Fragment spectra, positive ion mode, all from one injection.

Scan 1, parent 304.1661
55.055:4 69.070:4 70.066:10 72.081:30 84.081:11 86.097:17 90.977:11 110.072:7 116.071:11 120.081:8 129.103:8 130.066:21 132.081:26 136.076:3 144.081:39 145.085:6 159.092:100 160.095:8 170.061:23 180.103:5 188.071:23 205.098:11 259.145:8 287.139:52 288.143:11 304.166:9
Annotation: Losses from the precursor: NH3 to 287.139. Peaks explained: 287.139 C16H19N2O3+, 188.071 C11H10NO2+, 159.092 C10H11N2+, 144.081 C10H10N+, 132.081 C9H10N+, 72.081 C4H10N+. [M+H]+ of C16H21N3O3; probably Val-trp, CC(C)C(N)C(=O)NC(Cc1c[nH]c2ccccc12)C(=O)O or a near isomer. Likely class: Carboxylic acids and derivatives. RT 138 s.
Chance of each structure for C16H21N3O3 [M+H]+: Val-trp, CC(C)C(N)C(=O)NC(Cc1c[nH]c2ccccc12)C(=O)O: 73%; tryptophylvaline, CC(C)C(NC(=O)C(N)Cc1c[nH]c2ccccc12)C(=O)O: 4%; 2-(2-aminopentanoylamino)-3-(1H-indol-3-yl)propanoic acid, CCCC(N)C(=O)NC(Cc1c[nH]c2ccccc12)C(=O)O: 3%; none of these: 20%

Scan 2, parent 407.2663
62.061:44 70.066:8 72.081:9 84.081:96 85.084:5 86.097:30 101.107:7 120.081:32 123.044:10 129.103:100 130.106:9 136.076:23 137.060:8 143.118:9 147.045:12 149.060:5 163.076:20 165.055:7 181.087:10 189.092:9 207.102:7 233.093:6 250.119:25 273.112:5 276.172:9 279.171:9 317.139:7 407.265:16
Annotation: Tentatively Lys-Phe-Leu, CC(C)CC(NC(=O)C(Cc1ccccc1)NC(=O)C(N)CCCCN)C(=O)O or a related isomer (C21H34N4O4, [M+H]+). A better scan would help confirm this. RT 138 s.
Chance of each structure for C21H34N4O4 [M+H]+: Lys-Phe-Leu, CC(C)CC(NC(=O)C(Cc1ccccc1)NC(=O)C(N)CCCCN)C(=O)O: 7%; Lys-Phe-Ile, CCC(C)C(NC(=O)C(Cc1ccccc1)NC(=O)C(N)CCCCN)C(=O)O: 4%; none of these: 89%

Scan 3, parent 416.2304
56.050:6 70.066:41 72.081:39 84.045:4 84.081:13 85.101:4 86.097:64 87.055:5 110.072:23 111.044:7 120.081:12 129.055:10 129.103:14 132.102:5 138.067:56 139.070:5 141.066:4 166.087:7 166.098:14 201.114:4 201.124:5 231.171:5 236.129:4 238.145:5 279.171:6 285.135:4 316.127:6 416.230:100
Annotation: Tentatively CC(C)CC(NC(=O)C(N)Cc1cnc[nH]1)C(=O)NC(Cc1ccccc1)C(=O)O or a related isomer (C21H29N5O4, [M+H]+). A better scan would help confirm this. RT 138 s.

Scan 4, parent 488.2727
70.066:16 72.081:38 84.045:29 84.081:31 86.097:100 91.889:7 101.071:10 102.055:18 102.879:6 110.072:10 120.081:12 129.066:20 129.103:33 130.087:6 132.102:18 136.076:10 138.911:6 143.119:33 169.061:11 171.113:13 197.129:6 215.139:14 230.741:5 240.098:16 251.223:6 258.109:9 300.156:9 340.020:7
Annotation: Ion C21H38N5O8+, likely [M+H]+ of C21H37N5O8; structure open. RT 138 s.

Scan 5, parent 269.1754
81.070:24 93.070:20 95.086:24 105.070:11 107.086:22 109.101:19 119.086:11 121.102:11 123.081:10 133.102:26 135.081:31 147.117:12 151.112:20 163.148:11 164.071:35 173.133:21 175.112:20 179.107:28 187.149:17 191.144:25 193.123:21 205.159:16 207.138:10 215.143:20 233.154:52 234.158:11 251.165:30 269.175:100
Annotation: Losses from the precursor: H2O to 251.165, 2 H2O to 233.154, 3 H2O to 215.143, CH2O2 + H2O to 205.159. Ion C15H25O4+, likely [M+H]+ of C15H24O4; structure open. RT 139 s.
Chance of each structure for C15H24O4 [M+H]+: Deoxydihydro-artemisinin, CC1CCC2C(C)C(O)OC3OC4(C)CCC1C32O4: 10%; CC1CCC2C(C)COC3OC4(C)CCC1C32OO4: 3%; none of these: 87%

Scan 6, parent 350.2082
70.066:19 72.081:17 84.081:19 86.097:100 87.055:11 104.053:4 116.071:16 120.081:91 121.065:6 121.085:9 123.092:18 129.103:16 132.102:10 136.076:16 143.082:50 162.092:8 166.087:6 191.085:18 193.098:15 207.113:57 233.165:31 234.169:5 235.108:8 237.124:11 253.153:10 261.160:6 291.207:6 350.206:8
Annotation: Fragment formulas: 233.165 C14H21N2O+, 207.113 C11H15N2O2+, 143.082 C6H11N2O2+, 120.081 C8H10N+, 86.097 C5H12N+, 70.066 C4H8N+. Tentatively Leu-Ala-Phe, CC(C)CC(N)C(=O)NC(C)C(=O)NC(Cc1ccccc1)C(=O)O or a related isomer (C18H27N3O4, [M+H]+). RT 139 s.

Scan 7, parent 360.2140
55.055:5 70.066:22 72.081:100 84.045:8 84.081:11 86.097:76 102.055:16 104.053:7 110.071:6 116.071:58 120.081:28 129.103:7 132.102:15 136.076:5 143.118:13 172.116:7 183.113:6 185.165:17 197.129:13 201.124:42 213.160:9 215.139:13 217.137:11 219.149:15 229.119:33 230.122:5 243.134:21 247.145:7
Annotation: Assigned ions: 201.124 C9H17N2O3+, 116.071 C5H10NO2+, 86.097 C5H12N+, 72.081 C4H10N+. Ion C16H30N3O6+, likely [M+H]+ of C16H29N3O6; structure open. RT 139 s.
Chance of each structure for C16H29N3O6 [M+H]+: Val-Glu-Ile, CCC(C)C(NC(=O)C(CCC(=O)O)NC(=O)C(N)C(C)C)C(=O)O: 7%; Glu-Val-Ile, CCC(C)C(NC(=O)C(NC(=O)C(N)CCC(=O)O)C(C)C)C(=O)O: 3%; none of these: 90%

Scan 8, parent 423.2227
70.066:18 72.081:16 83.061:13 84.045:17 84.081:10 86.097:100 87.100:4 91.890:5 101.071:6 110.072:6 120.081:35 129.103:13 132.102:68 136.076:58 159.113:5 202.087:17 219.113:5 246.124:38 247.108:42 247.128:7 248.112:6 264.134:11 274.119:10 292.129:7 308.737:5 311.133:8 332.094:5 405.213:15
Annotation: Losses from the precursor: H2O to 405.213. Tentatively Gln-Tyr-Ile, CCC(C)C(NC(=O)C(Cc1ccc(O)cc1)NC(=O)C(N)CCC(N)=O)C(=O)O or a related isomer (C20H30N4O6, [M+H]+). Likely class: Polypeptides. RT 140 s.
Chance of each structure for C20H30N4O6 [M+H]+: Gln-Tyr-Leu, CC(C)CC(NC(=O)C(Cc1ccc(O)cc1)NC(=O)C(N)CCC(N)=O)C(=O)O: 17%; Gln-Tyr-Ile, CCC(C)C(NC(=O)C(Cc1ccc(O)cc1)NC(=O)C(N)CCC(N)=O)C(=O)O: 14%; none of these: 69%

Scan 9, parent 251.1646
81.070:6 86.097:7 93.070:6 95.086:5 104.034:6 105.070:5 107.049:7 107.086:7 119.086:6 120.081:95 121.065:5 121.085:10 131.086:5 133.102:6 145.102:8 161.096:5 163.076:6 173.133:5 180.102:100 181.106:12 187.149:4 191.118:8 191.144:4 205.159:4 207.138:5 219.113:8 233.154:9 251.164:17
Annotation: Small ions: 145.102 C11H13+, 107.086 C8H11+, 107.049 C7H7O+, 86.097 C5H12N+, 81.070 C6H9+. No formula scored well. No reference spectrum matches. RT 141 s.

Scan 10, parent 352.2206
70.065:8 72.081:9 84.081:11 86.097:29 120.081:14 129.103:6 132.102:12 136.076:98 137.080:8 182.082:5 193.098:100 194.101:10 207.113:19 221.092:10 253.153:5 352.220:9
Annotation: Ion formula probably C16H31N3NaO4+. RT 142 s.

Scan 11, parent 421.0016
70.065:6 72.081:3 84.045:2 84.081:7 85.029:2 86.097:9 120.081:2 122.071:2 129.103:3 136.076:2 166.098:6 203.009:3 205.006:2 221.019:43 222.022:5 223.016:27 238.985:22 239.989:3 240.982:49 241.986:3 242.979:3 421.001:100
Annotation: Small ions: 166.098 C8H12N3O+, 129.103 C6H13N2O+, 86.097 C5H12N+, 84.081 C5H10N+, 70.065 C4H8N+. Commonly read as 86.097 (leucine or isoleucine immonium), though other structures fit. No formula scored well. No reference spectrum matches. RT 143 s.

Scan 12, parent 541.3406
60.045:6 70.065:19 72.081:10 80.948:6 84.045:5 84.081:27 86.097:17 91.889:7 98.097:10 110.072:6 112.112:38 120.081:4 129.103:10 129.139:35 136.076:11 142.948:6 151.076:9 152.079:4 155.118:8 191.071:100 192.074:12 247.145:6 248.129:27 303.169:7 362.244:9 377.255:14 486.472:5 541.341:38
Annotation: Ion C30H45N4O5+, likely [M+H]+ of C30H44N4O5; structure open. RT 144 s.

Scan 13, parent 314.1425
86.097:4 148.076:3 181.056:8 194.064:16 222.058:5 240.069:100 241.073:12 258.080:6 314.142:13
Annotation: Ion C15H24NO4S+, likely [M+H]+ of C15H23NO4S; structure open. RT 144 s.

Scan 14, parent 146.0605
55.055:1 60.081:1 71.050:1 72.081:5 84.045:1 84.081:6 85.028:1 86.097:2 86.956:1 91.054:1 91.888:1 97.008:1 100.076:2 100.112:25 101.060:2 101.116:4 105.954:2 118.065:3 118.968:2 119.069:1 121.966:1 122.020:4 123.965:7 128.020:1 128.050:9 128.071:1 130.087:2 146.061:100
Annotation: Losses from the precursor: H2O to 128.050, CO to 118.065. Ion formula C9H8NO+; adduct and structure open. A better scan would help confirm this. RT 144 s.

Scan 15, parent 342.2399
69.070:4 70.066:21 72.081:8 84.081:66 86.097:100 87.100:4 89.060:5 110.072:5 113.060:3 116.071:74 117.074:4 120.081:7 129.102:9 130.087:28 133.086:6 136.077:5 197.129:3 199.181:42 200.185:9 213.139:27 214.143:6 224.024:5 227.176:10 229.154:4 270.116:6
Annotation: Peaks explained: 199.181 C11H23N2O+, 116.071 C5H10NO2+, 86.097 C5H12N+, 84.081 C5H10N+. Tentatively Leu-Ile-Pro, CCC(C)C(NC(=O)C(N)CC(C)C)C(=O)N1CCCC1C(=O)O or a related isomer (C17H31N3O4, [M+H]+). RT 145 s.
Chance of each structure for C17H31N3O4 [M+H]+: Ile-Ile-Pro, CCC(C)C(N)C(=O)NC(C(=O)N1CCCC1C(=O)O)C(C)CC: 6%; Ile-Leu-Pro, CCC(C)C(N)C(=O)NC(CC(C)C)C(=O)N1CCCC1C(=O)O: 3%; Leu-Ile-Pro, CCC(C)C(NC(=O)C(N)CC(C)C)C(=O)N1CCCC1C(=O)O: 3%; none of these: 88%

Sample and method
Sample origin: Homo sapiens
Instrument: Q Exactive
Preparation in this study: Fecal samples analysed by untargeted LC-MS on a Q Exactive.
Clinical group: inflammatory bowel disease
Material: feces
Title: IBD Stool Samples Metabolomics
MassIVE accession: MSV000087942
